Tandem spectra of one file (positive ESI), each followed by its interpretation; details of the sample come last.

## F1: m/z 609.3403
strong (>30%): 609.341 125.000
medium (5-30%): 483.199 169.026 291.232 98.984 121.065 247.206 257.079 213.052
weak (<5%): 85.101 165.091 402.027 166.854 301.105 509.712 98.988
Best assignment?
Formula candidates: C29H54O11P+ (84% of fragment height); C34H50NaO8+ (84% of fragment height). The first would be C29H53O11P as [M+H]+. Assuming C29H54O11P+: fragments: 483.199 C20H36O11P+, 301.105 C10H22O8P+, 291.232 C19H31O2+, 257.079 C8H18O7P+, 247.206 C17H27O+, 213.052 C6H14O6P+, 169.026 C4H10O5P+, 165.091 C10H13O2+, 125.000 C2H6O4P+, 121.065 C8H9O+, 98.984 H4O4P+, 85.101 C6H13+. Observed at 633 s.

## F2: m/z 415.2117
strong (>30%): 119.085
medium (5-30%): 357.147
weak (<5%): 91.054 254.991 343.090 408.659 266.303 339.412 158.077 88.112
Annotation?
The ion is C24H31O6+. Confidence 0.98. Observed at 629 s.
Possible structures (probability): Schizandrin, COc1cc2c(c(OC)c1OC)-c1c(cc(OC)c(OC)c1OC)CC(C)(O)C(C)C2 as [M+H-H2O]+ (0.30); CCc1ccc(C2OC3COC(c4ccc(CC)cc4)OC3C(C(O)CO)O2)cc1 as [M+H]+ (0.06); other (0.64)
Peak formulas, by exact mass: 119.085 C9H11+; 91.054 C7H7+

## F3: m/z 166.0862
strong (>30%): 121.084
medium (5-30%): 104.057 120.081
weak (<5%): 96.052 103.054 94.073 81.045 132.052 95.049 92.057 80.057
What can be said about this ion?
The ion is C9H12NO2+. Much of the strong signal is not assigned to this ion. Observed at 635 s.

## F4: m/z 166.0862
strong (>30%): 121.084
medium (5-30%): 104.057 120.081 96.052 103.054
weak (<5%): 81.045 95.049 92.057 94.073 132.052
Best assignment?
The ion is C9H12NO2+. Much of the strong signal is not assigned to this ion. Observed at 642 s.

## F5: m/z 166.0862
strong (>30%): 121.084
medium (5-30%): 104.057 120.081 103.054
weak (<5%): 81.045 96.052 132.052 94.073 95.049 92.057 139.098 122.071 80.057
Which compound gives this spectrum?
The ion is C9H12NO2+. Much of the strong signal is not assigned to this ion. Observed at 631 s.

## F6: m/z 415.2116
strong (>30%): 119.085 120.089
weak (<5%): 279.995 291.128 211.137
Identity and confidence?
Best ion formula, uncertain: C24H31O6+. Confidence 0.76. Observed at 621 s.
Possible structures for C24H32O7 [M+H-H2O]+ (probability): Schizandrin, COc1cc2c(c(OC)c1OC)-c1c(cc(OC)c(OC)c1OC)CC(C)(O)C(C)C2 (0.30); other (0.70)
Peak formulas, by exact mass: 119.085 C9H11+

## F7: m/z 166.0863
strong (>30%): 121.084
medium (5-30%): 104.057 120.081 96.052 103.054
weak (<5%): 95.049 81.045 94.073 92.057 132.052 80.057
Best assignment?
The ion is C9H12NO2+. Much of the strong signal is not assigned to this ion. Observed at 638 s.

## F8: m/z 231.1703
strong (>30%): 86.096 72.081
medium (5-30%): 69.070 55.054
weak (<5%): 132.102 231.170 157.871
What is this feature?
[M+H]+ of C11H22N2O3; a weak lead is H-Ile-Val-OH, CCC(C)C(N)C(=O)NC(C(=O)O)C(C)C or something close to it. Class: Carboxylic acids and derivatives. Confidence 0.57. Observed at 639 s.
Possible structures for C11H22N2O3 [M+H]+ (probability): H-Ile-Val-OH, CCC(C)C(N)C(=O)NC(C(=O)O)C(C)C (0.29); Leucylvaline, CC(C)CC(N)C(=O)NC(C(=O)O)C(C)C (0.06); other (0.65)
Peak formulas, by exact mass: 231.170 C11H23N2O3+ (precursor); 86.096 C5H12N+ (C6H11NO3 lost); 72.081 C4H10N+ (C7H13NO3 lost); 69.070 C5H9+ (C6H14N2O3 lost); 55.054 C4H7+ (C7H16N2O3 lost)

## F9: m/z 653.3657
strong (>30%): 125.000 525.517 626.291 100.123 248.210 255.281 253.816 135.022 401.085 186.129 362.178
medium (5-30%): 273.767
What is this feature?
Best ion formula, uncertain: C31H58O12P+. A better scan would help confirm this. Much of the strong signal is not assigned to this ion. Observed at 636 s.

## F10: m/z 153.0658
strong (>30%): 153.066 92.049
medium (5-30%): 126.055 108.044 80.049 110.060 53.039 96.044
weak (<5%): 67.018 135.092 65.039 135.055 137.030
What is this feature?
[M+H]+ of C7H8N2O2, probably N1-Methyl-4-pyridone-3-carboxamide, Cn1ccc(=O)c(C(N)=O)c1. Confidence 0.76. Observed at 632 s.
Possible structures for C7H8N2O2 [M+H]+ (probability): N1-Methyl-4-pyridone-3-carboxamide, Cn1ccc(=O)c(C(N)=O)c1 (0.76); N1-Methyl-2-pyridone-5-carboxamide, Cn1cc(C(N)=O)ccc1=O (0.19); other (0.05)
Peak formulas, by exact mass: 153.066 C7H9N2O2+ (precursor); 135.055 C7H7N2O+ (H2O lost); 126.055 C6H8NO2+ (HCN lost); 110.060 C6H8NO+ (HNCO lost); 108.044 C6H6NO+ (CH3NO lost); 96.044 C5H6NO+ (C2H3NO lost); 92.049 C6H6N+ (CH3NO2 lost); 80.049 C5H6N+ (C2H3NO2 lost); 67.018 C4H3O+ (C3H6N2O lost); 65.039 C5H5+ (C2H4N2O2 lost); 53.039 C4H5+ (C3H4N2O2 lost)

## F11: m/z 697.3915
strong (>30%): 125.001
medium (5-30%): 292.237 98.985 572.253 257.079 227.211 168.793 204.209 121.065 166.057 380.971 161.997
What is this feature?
Likely formula C33H61O13P ([M+H]+, ion C33H62O13P+). A better scan would help confirm this. Confidence 0.71. Observed at 641 s.
Possible structures for C33H61O13P [M+H]+ (probability): CCCCCCCCCc1ccc(OCCOCCOCCOCCOCCOCCOCCOCCOCCOP(=O)(O)O)cc1 (0.22); CCCCCCCCCc1ccccc1OCCOCCOCCOCCOCCOCCOCCOCCOCCOP(=O)(O)O (0.14); other (0.64)
Peak formulas, by exact mass: 257.079 C8H18O7P+; 125.001 C2H6O4P+; 121.065 C8H9O+; 98.985 H4O4P+

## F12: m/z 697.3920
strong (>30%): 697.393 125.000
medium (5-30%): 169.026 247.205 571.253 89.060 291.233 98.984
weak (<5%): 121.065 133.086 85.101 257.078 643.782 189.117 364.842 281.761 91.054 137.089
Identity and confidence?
Likely formula C33H61O13P ([M+H]+, ion C33H62O13P+). Confidence 0.75. Observed at 638 s.
Possible structures for C33H61O13P [M+H]+ (probability): CCCCCCCCCc1ccc(OCCOCCOCCOCCOCCOCCOCCOCCOCCOP(=O)(O)O)cc1 (0.35); CCCCCCCCCc1ccccc1OCCOCCOCCOCCOCCOCCOCCOCCOCCOP(=O)(O)O (0.22); other (0.43)
Peak formulas, by exact mass: 697.393 C33H62O13P+ (precursor); 257.078 C8H18O7P+; 247.205 C17H27O+; 169.026 C4H10O5P+; 133.086 C6H13O3+; 125.000 C2H6O4P+; 121.065 C8H9O+; 98.984 H4O4P+; 91.054 C7H7+; 89.060 C4H9O2+; 85.101 C6H13+

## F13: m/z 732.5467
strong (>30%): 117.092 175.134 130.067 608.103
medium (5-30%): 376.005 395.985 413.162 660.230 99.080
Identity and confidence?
Best ion formula, uncertain: C36H78NO13+. A better scan would help confirm this. Observed at 641 s.

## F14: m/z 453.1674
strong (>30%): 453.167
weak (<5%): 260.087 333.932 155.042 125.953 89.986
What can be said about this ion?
Best ion formula, uncertain: C24H30KO6+. Another ion of the same compound would help confirm this. Observed at 621 s.

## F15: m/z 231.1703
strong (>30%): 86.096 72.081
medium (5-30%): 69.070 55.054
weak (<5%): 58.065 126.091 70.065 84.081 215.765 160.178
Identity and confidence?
[M+H]+ of C11H22N2O3; a weak lead is H-Ile-Val-OH, CCC(C)C(N)C(=O)NC(C(=O)O)C(C)C or something close to it. Class: Carboxylic acids and derivatives. Confidence 0.56. Observed at 623 s.
Possible structures for C11H22N2O3 [M+H]+ (probability): H-Ile-Val-OH, CCC(C)C(N)C(=O)NC(C(=O)O)C(C)C (0.29); Leucylvaline, CC(C)CC(N)C(=O)NC(C(=O)O)C(C)C (0.06); other (0.65)
Peak formulas, by exact mass: 86.096 C5H12N+ (C6H11NO3 lost); 72.081 C4H10N+ (C7H13NO3 lost); 69.070 C5H9+ (C6H14N2O3 lost); 55.054 C4H7+ (C7H16N2O3 lost)

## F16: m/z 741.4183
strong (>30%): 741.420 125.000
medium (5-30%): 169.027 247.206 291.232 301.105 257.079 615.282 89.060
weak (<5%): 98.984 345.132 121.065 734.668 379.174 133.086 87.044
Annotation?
By mass alone: 121.065 C8H9O+, 89.060 C4H9O2+, 87.044 C4H7O2+. Observed at 645 s.

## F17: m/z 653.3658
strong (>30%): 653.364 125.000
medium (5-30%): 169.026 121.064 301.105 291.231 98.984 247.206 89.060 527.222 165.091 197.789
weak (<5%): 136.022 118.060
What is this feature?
[M+H]+ of C31H57O12P; a weak lead is CCCCCCCCCc1ccc(OCCOCCOCCOCCOCCOCCOCCOCCOP(=O)(O)O)cc1 or something close to it. Confidence 0.51. Observed at 639 s.
Possible structures for C31H57O12P [M+H]+ (probability): CCCCCCCCCc1ccc(OCCOCCOCCOCCOCCOCCOCCOCCOP(=O)(O)O)cc1 (0.34); CCCCCCCCCc1ccccc1OCCOCCOCCOCCOCCOCCOCCOCCOP(=O)(O)O (0.10); other (0.56)
Peak formulas, by exact mass: 653.364 C31H58O12P+ (precursor); 301.105 C10H22O8P+; 291.231 C19H31O2+; 247.206 C17H27O+; 169.026 C4H10O5P+; 165.091 C10H13O2+; 125.000 C2H6O4P+; 121.064 C8H9O+; 98.984 H4O4P+; 89.060 C4H9O2+

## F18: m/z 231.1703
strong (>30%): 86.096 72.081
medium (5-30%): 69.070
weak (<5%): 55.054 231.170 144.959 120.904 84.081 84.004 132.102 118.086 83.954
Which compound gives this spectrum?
[M+H]+ of C11H22N2O3; a weak lead is H-Ile-Val-OH, CCC(C)C(N)C(=O)NC(C(=O)O)C(C)C or something close to it. Class: Carboxylic acids and derivatives. Confidence 0.57. Observed at 626 s.
Possible structures for C11H22N2O3 [M+H]+ (probability): H-Ile-Val-OH, CCC(C)C(N)C(=O)NC(C(=O)O)C(C)C (0.29); Leucylvaline, CC(C)CC(N)C(=O)NC(C(=O)O)C(C)C (0.06); other (0.65)
Peak formulas, by exact mass: 231.170 C11H23N2O3+ (precursor); 86.096 C5H12N+ (C6H11NO3 lost); 72.081 C4H10N+ (C7H13NO3 lost); 69.070 C5H9+ (C6H14N2O3 lost); 55.054 C4H7+ (C7H16N2O3 lost)

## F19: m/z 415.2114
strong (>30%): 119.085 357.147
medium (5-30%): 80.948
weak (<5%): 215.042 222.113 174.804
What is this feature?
Best ion formula, uncertain: C24H31O6+. Confidence 0.75. Observed at 637 s.
Possible structures (probability): Schizandrin, COc1cc2c(c(OC)c1OC)-c1c(cc(OC)c(OC)c1OC)CC(C)(O)C(C)C2 as [M+H-H2O]+ (0.30); Dimethyldibenzylidene sorbitol, Cc1ccc(C2OC3COC(c4ccc(C)c(C)c4)OC3C(C(O)CO)O2)cc1C as [M+H]+ (0.04); other (0.66)
Peak formulas, by exact mass: 119.085 C9H11+

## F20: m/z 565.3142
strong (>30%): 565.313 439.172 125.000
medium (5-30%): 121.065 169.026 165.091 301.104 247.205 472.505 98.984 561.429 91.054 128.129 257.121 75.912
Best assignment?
Tentatively CCCCCCCCCc1ccccc1OCCOCCOCCOCCOCCOCCOP(=O)(O)O (C27H49O10P, [M+H]+). Confidence 0.66. Observed at 625 s.
Possible structures for C27H49O10P [M+H]+ (probability): CCCCCCCCCc1ccccc1OCCOCCOCCOCCOCCOCCOP(=O)(O)O (0.66); other (0.34)
Peak formulas, by exact mass: 565.313 C27H50O10P+ (precursor); 439.172 C18H32O10P+ (C9H18 lost); 301.104 C10H22O8P+; 247.205 C17H27O+; 169.026 C4H10O5P+; 165.091 C10H13O2+; 125.000 C2H6O4P+; 121.065 C8H9O+; 98.984 H4O4P+; 91.054 C7H7+

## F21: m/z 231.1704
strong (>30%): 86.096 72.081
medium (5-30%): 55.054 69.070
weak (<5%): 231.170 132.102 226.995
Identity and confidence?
[M+H]+ of C11H22N2O3; a weak lead is H-Ile-Val-OH, CCC(C)C(N)C(=O)NC(C(=O)O)C(C)C or something close to it. Class: Carboxylic acids and derivatives. Confidence 0.57. Observed at 646 s.
Possible structures for C11H22N2O3 [M+H]+ (probability): H-Ile-Val-OH, CCC(C)C(N)C(=O)NC(C(=O)O)C(C)C (0.29); Leucylvaline, CC(C)CC(N)C(=O)NC(C(=O)O)C(C)C (0.06); other (0.65)
Peak formulas, by exact mass: 231.170 C11H23N2O3+ (precursor); 86.096 C5H12N+ (C6H11NO3 lost); 72.081 C4H10N+ (C7H13NO3 lost); 69.070 C5H9+ (C6H14N2O3 lost); 55.054 C4H7+ (C7H16N2O3 lost)

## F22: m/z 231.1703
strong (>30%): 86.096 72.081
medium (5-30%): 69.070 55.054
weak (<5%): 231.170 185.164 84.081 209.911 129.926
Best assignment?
[M+H]+ of C11H22N2O3; a weak lead is H-Ile-Val-OH, CCC(C)C(N)C(=O)NC(C(=O)O)C(C)C or something close to it. Class: Carboxylic acids and derivatives. Confidence 0.57. Observed at 630 s.
Possible structures for C11H22N2O3 [M+H]+ (probability): H-Ile-Val-OH, CCC(C)C(N)C(=O)NC(C(=O)O)C(C)C (0.29); Leucylvaline, CC(C)CC(N)C(=O)NC(C(=O)O)C(C)C (0.06); other (0.65)
Peak formulas, by exact mass: 231.170 C11H23N2O3+ (precursor); 86.096 C5H12N+ (C6H11NO3 lost); 72.081 C4H10N+ (C7H13NO3 lost); 69.070 C5H9+ (C6H14N2O3 lost); 55.054 C4H7+ (C7H16N2O3 lost)

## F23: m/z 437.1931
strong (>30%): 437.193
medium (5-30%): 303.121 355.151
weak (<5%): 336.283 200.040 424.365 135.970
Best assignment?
Likely formula C24H30O6 ([M+Na]+, ion C24H30NaO6+). Confidence 0.78. Observed at 637 s.
Peak formulas, by exact mass: 437.193 C24H30NaO6+ (precursor); 355.151 C19H24NaO5+ (C5H6O lost); 303.121 C15H20NaO5+ (C9H10O lost)

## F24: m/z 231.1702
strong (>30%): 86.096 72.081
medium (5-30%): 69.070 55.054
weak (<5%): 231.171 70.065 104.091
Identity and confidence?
[M+H]+ of C11H22N2O3; a weak lead is H-Ile-Val-OH, CCC(C)C(N)C(=O)NC(C(=O)O)C(C)C or something close to it. Class: Carboxylic acids and derivatives. Confidence 0.57. Observed at 643 s.
Possible structures for C11H22N2O3 [M+H]+ (probability): H-Ile-Val-OH, CCC(C)C(N)C(=O)NC(C(=O)O)C(C)C (0.29); Leucylvaline, CC(C)CC(N)C(=O)NC(C(=O)O)C(C)C (0.06); other (0.65)
Peak formulas, by exact mass: 231.171 C11H23N2O3+ (precursor); 86.096 C5H12N+ (C6H11NO3 lost); 72.081 C4H10N+ (C7H13NO3 lost); 69.070 C5H9+ (C6H14N2O3 lost); 55.054 C4H7+ (C7H16N2O3 lost)

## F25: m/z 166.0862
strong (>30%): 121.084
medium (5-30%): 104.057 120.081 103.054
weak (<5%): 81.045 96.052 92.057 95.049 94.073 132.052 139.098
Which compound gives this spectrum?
The ion is C9H12NO2+. Much of the strong signal is not assigned to this ion. Observed at 624 s.

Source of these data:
Mass spectrometer: Orbitrap Fusion Lumos
Preparation in this study: Culture extracted with methanol-water (4:1); reverse-phase C18 LC-MS, positive electrospray, Orbitrap Fusion Lumos.
Run details: method: C18 reverse phase, positive ESI, Orbitrap Fusion Lumos; treatment: cholic acid and deoxycholic acid without GR-7; extract: methanol-water (4:1); material: culture; run type: medium control
Title: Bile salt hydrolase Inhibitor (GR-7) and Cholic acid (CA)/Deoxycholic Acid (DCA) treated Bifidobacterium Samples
Keywords: Bifidobacterium, Bile Acids, GR-7
MassIVE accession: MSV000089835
